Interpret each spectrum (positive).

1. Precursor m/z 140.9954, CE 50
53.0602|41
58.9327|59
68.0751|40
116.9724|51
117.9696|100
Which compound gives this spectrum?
Reads as inorganic or metal-containing ion. Confidence 0.80. RT = 932 s

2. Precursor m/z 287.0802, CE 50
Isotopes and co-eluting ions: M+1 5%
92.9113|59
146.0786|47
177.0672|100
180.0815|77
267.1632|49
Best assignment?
Tentative composition C9H21O6P2+. This scan alone may not settle the call. RT = 933 s

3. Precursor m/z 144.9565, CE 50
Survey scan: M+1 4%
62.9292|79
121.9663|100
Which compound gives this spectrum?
Reads as inorganic or metal-containing ion. This scan alone may not settle the call. Confidence 0.78. RT = 934 s

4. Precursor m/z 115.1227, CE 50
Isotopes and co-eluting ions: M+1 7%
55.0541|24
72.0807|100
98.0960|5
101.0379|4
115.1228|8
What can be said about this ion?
Ion C6H15N2+, likely [M+H]+ of C6H14N2; structure open. Confidence 0.74. RT = 935 s.
Ranked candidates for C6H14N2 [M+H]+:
2,4,5-trimethylimidazolidine, CC1NC(C)C(C)N1, p=0.05
2-methyl-1,3-diazepane, CC1NCCCCN1, p=0.04
N'-ethenylbutane-1,4-diamine, C=CNCCCCN, p=0.04
2-(aziridin-1-yl)-2-methylpropan-1-amine, CC(C)(CN)N1CC1, p=0.03
none of these, p=0.84
Peak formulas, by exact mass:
115.1228 = C6H15N2+ precursor
98.0960 = C6H12N+ loss of NH3
72.0807 = C4H10N+ loss of C2H5N
55.0541 = C4H7+ loss of C2H8N2

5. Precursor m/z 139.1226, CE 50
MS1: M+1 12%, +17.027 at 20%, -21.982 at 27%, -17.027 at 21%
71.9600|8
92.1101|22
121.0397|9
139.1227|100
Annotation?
Tentative composition C8H15N2+. This scan alone may not settle the call. RT = 935 s

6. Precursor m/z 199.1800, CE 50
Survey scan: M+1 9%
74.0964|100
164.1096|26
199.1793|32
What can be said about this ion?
Ion C11H23N2O+, likely [M+H]+ of C11H22N2O; structure open. This scan alone may not settle the call. Confidence 0.76. RT = 935 s.
Ranked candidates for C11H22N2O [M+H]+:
3-cyclohexyl-1,1-diethylurea, CCN(CC)C(=O)NC1CCCCC1, p=0.23
none of these, p=0.77
Peak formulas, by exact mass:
199.1793 = C11H23N2O+ precursor
74.0964 = C4H12N+

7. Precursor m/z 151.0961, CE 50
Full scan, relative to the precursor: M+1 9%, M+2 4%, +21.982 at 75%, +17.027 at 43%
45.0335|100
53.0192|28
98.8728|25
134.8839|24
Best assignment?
Tentative composition C6H15O4+. Confidence 0.89. RT = 935 s.
Ranked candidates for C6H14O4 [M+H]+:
Triethylene glycol, OCCOCCOCCO, p=0.25
2,4-dimethoxybutane-1,3-diol, COCC(O)C(CO)OC, p=0.03
none of these, p=0.72
Peak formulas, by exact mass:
45.0335 = C2H5O+

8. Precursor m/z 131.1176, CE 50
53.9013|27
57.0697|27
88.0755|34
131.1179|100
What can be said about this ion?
Ion C6H15N2O+, likely [M+H]+ of C6H14N2O; structure open. Confidence 0.72. The spectrum may be mixed. RT = 935 s.
Peak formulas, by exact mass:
131.1179 = C6H15N2O+ precursor
88.0755 = C4H10NO+ loss of C2H5N
57.0697 = C4H9+ loss of C2H6N2O

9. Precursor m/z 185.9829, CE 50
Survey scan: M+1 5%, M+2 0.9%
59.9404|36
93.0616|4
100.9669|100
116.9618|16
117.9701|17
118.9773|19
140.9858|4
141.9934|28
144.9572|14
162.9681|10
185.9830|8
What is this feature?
Reads as inorganic or metal-containing ion. Confidence 0.80. RT = 936 s

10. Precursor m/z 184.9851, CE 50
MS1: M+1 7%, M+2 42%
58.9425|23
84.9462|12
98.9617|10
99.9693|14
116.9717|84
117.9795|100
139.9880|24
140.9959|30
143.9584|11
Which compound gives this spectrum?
Reads as inorganic or metal-containing ion. Confidence 0.80. RT = 936 s

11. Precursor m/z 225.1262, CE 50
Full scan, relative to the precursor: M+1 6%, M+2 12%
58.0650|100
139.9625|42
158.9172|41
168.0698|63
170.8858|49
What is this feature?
The ion is C8H21N2O3S+. This scan alone may not settle the call. RT = 936 s

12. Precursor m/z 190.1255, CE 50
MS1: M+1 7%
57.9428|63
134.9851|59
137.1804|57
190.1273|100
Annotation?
The ion is C9H20NOS+. This scan alone may not settle the call. Some main peaks are unassigned, so the spectrum may be mixed. RT = 936 s

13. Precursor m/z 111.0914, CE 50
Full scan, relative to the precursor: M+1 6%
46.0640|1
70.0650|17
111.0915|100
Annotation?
The ion is C6H11N2+. This scan alone may not settle the call. Confidence 0.98. RT = 937 s.
Peak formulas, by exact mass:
111.0915 = C6H11N2+ precursor
70.0650 = C4H8N+ loss of C2H3N

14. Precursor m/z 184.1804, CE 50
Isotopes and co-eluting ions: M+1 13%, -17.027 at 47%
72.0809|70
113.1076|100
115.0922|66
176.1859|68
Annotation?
Ion C10H22N3+, likely [M+H]+ of C10H21N3; structure open. Confidence 0.73. RT = 937 s.
Peak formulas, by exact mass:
113.1076 = C6H13N2+ loss of C4H9N
72.0809 = C4H10N+

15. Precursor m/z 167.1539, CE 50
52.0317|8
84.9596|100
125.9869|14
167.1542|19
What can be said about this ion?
Tentative composition C10H19N2+. Another ion of the same compound would help confirm this. Some main peaks are unassigned, so the spectrum may be mixed. The spectrum may be mixed. RT = 937 s

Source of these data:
Instrument: Thermo Orbitrap Exploris 240
Run type: blank
Title: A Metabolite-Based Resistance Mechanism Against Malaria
